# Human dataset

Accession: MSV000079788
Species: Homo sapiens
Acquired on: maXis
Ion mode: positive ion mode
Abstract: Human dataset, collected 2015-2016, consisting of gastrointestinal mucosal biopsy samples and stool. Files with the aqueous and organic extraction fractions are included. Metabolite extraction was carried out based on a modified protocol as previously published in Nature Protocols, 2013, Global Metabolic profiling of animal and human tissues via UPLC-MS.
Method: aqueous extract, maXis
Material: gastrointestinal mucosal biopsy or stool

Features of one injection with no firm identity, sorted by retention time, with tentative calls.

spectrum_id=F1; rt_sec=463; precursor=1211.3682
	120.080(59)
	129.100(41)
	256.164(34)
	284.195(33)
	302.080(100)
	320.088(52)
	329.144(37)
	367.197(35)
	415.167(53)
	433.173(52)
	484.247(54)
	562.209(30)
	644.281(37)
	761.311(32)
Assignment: Small ions: 120.080 C8H10N+. Possible markers: 120.080 (phenylalanine immonium).

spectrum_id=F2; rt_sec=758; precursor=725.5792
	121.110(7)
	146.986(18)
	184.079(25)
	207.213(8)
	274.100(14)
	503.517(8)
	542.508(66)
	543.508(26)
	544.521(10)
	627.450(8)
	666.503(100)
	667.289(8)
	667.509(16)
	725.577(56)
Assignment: Losses from the precursor: C3H9N to 666.503.

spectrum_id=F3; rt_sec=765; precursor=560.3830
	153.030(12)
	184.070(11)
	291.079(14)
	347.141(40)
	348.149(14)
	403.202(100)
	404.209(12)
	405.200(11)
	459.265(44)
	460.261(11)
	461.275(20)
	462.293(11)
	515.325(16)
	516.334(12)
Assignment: Losses from the precursor: C2H7N to 515.325.
